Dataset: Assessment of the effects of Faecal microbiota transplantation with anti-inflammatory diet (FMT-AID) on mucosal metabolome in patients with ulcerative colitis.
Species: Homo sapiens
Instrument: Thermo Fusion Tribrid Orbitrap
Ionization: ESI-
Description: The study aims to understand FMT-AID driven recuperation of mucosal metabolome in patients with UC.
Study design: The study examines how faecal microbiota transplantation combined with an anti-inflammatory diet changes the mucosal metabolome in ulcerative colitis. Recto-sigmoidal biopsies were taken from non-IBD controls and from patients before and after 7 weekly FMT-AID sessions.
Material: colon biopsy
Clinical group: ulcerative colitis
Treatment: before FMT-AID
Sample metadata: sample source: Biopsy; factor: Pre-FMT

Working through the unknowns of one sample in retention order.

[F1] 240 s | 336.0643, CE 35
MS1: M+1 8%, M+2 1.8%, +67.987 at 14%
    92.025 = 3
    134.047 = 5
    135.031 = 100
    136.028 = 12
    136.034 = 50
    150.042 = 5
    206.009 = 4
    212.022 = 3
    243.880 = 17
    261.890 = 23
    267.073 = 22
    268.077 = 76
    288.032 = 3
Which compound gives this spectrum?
No formula scored well. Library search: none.

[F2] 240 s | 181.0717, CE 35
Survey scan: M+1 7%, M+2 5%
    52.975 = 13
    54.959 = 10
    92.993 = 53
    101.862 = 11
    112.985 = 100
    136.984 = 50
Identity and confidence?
Ion formula probably C6H13O6-. Some main peaks are unassigned, so the spectrum may be mixed.

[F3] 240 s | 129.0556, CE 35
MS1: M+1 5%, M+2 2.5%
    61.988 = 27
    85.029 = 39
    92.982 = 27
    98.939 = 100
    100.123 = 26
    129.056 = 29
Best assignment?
Ion formula probably C6H9O3-. Some main peaks are unassigned, so the spectrum may be mixed.

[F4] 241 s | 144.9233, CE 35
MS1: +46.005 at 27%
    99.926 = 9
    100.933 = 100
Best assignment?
Likely inorganic or metal-containing ion.

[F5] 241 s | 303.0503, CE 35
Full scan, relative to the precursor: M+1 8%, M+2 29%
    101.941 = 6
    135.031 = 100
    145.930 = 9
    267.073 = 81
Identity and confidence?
[M+Cl]- of C10H12N4O5, probably Inosine, O=c1nc[nH]c2c1ncn2C1OC(CO)C(O)C1O.
Assigned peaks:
267.073 = C10H11N4O5- (HCl lost)
135.031 = C5H3N4O- (*n1cnc2c(=O)nc[nH]c21)
Chance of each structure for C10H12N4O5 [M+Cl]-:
Inosine, O=c1nc[nH]c2c1ncn2C1OC(CO)C(O)C1O: 71%
Allopurinol riboside, OCC1OC(n2ncc3c(O)ncnc32)C(O)C1O: 12%
other: 17%

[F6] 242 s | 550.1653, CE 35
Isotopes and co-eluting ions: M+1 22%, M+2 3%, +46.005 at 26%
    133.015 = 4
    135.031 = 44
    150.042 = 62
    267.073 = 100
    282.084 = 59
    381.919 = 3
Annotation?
No formula scored well. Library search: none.

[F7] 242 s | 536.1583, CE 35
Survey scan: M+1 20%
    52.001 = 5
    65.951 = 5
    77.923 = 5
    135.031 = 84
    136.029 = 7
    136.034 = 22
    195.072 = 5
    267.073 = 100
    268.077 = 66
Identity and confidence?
Ion formula C20H23N8O10-; adduct and structure open. The selected precursor is its M+1 isotope peak.

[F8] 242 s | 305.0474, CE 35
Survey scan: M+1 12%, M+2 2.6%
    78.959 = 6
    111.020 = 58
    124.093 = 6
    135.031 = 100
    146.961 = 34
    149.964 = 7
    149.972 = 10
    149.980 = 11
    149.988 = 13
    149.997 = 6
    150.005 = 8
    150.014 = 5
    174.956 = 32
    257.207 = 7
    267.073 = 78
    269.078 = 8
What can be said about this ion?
[M+Cl]- of C10H12N4O5, probably Inosine, O=c1nc[nH]c2c1ncn2C1OC(CO)C(O)C1O. Class: Purine nucleosides. The selected precursor is its M+2 isotope peak.

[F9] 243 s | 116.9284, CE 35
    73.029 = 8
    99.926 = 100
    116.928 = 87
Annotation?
Likely inorganic or metal-containing ion.

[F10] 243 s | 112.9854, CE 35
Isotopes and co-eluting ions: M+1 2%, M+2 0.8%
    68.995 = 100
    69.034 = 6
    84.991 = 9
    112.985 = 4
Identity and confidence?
[M-H]- of C2HF3O2, probably Trifluoroacetic acid, O=C(O)C(F)(F)F. Class: Carboxylic acids and derivatives.
Assigned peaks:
112.985 = C2F3O2- precursor
84.991 = CF3O- (CO lost)
68.995 = CF3- (CO2 lost)
Chance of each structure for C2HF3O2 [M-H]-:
Trifluoroacetic acid, O=C(O)C(F)(F)F: 81%
other: 19%

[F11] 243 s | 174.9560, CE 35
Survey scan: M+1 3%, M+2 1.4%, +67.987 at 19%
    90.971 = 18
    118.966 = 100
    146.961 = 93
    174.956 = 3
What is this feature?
Probably not a sample metabolite as such: calcium adduct ion, CaC3H3O6-.

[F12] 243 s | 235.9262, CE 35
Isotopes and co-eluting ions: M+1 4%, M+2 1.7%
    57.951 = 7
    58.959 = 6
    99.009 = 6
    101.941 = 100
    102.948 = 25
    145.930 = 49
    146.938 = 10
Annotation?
Likely inorganic or metal-containing ion.

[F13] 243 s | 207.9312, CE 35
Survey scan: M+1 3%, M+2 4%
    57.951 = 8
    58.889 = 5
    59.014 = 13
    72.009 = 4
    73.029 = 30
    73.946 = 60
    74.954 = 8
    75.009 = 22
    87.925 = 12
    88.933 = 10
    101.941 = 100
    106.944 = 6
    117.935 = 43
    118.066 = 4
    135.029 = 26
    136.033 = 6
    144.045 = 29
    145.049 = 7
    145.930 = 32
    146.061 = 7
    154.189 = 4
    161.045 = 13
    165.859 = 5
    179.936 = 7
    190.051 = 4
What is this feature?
Likely inorganic or metal-containing ion.

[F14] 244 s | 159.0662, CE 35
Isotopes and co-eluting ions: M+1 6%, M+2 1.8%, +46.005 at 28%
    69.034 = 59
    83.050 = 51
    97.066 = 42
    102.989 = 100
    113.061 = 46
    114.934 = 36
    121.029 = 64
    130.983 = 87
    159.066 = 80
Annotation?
Ion formula probably C7H11O4-.

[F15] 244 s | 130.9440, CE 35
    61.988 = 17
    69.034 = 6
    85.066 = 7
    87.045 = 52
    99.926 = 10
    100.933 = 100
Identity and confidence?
Likely inorganic or metal-containing ion. The spectrum may be mixed.

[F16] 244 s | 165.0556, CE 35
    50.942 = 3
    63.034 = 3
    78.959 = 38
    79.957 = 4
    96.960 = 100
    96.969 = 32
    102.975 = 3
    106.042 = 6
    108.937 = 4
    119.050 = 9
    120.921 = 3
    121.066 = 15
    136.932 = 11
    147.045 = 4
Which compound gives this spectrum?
Ion formula C9H9O3-; adduct and structure open. Some main peaks are unassigned, so the spectrum may be mixed. The spectrum may be mixed.

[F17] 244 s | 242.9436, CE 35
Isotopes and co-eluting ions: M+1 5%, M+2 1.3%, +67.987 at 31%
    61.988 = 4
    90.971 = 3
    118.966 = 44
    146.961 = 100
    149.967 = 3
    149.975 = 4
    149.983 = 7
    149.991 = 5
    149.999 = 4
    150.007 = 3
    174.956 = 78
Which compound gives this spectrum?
Likely inorganic or metal-containing ion. This scan alone may not settle the call.

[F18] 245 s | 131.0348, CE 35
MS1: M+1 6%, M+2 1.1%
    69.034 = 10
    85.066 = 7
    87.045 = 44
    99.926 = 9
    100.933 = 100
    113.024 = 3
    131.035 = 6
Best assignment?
[M-H]- of C5H8O4; best candidate, uncertain: Glutaric acid, O=C(O)CCCC(=O)O. Some main peaks are unassigned, so the spectrum may be mixed.

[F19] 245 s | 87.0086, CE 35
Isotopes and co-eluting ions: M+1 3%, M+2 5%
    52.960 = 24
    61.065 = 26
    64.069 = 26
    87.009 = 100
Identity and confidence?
Ion formula C3H3O3-; adduct and structure open. Possibly formed in the source.
